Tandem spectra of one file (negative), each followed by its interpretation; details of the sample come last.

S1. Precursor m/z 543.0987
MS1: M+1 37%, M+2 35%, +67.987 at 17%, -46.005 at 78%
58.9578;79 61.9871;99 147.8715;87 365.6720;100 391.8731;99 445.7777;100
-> Likely inorganic or metal-containing ion. (p = 0.65). Retention time: 491 s. Energy setting: 60.

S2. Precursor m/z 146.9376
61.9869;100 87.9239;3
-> Likely inorganic or metal-containing ion. (p = 0.80) The spectrum may be mixed. Retention time: 513 s. Energy setting: 60.

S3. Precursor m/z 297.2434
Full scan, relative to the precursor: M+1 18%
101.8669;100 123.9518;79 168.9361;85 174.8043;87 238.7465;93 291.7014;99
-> Best ion formula, uncertain: C18H33O3-. A better scan would help confirm this. Some main peaks are unassigned, so the spectrum may be mixed. Retention time: 496 s. Energy setting: 60.

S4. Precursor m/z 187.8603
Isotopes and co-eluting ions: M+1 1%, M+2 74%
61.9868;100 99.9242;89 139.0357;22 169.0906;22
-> Likely inorganic or metal-containing ion. (p = 0.65). Retention time: 518 s. Energy setting: 60.

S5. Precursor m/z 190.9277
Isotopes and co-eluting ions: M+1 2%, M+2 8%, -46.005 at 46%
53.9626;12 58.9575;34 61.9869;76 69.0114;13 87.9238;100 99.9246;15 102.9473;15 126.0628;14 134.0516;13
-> Likely inorganic or metal-containing ion. (p = 0.80). Retention time: 502 s. Energy setting: 60.

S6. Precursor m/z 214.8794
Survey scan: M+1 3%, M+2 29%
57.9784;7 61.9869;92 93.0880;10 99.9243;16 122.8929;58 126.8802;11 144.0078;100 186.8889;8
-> Likely inorganic or metal-containing ion. A better scan would help confirm this. (p = 0.68). Retention time: 498 s. Energy setting: 60.

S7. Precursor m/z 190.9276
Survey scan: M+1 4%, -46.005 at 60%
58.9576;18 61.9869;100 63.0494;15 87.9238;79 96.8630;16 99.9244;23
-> Likely inorganic or metal-containing ion. (p = 0.80). Retention time: 487 s. Energy setting: 60.

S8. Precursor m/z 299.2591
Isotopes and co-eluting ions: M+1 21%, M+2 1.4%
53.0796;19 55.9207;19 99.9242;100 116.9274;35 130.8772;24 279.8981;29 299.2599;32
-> Best ion formula, uncertain: C18H35O3-. Some main peaks are unassigned, so the spectrum may be mixed. Retention time: 520 s. Energy setting: 60.

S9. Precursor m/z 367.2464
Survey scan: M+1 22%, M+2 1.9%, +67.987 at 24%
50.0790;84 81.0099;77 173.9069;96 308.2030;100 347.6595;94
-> Best ion formula, uncertain: C19H36NaO5-. Another ion of the same compound would help confirm this. Some main peaks are unassigned, so the spectrum may be mixed. Retention time: 522 s. Energy setting: 60.

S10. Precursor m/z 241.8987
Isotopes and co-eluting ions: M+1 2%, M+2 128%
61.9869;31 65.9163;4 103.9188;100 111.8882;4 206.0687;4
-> Likely inorganic or metal-containing ion. (p = 0.65). Retention time: 494 s. Energy setting: 60.

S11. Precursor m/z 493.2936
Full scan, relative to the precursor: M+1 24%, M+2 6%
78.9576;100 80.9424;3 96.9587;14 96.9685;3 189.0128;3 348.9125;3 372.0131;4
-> Best ion formula, uncertain: C24H46O8P-. A better scan would help confirm this. Retention time: 518 s. Energy setting: 60.

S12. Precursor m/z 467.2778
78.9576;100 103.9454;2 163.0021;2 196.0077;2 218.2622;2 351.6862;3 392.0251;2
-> Best ion formula, uncertain: C22H44O8P-. The spectrum may be mixed. Retention time: 481 s. Energy setting: 60.

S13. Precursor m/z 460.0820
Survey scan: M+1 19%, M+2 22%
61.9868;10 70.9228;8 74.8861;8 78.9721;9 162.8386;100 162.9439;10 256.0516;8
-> Likely inorganic or metal-containing ion. (p = 0.65). Retention time: 481 s. Energy setting: 60.

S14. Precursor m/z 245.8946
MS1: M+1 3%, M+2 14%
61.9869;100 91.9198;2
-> Likely inorganic or metal-containing ion. (p = 0.65). Retention time: 511 s. Energy setting: 60.

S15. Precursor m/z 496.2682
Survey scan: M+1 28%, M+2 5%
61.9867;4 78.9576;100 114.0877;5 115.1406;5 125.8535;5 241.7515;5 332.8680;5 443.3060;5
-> Best ion formula, uncertain: C22H43NO9P-. A better scan would help confirm this. Retention time: 500 s. Energy setting: 60.

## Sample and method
Organism or sample type: Rattus norvegicus
Instrument: Thermo Q Exactive Orbitrap
Preparation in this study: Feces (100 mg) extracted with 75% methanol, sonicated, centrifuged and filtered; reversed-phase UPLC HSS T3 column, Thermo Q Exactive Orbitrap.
Health: CCl4-induced liver fibrosis
Time: 2 weeks
Treatment: normal saline (CCl4 model control)
Material: feces
Run details: concentration: 0.90%
Data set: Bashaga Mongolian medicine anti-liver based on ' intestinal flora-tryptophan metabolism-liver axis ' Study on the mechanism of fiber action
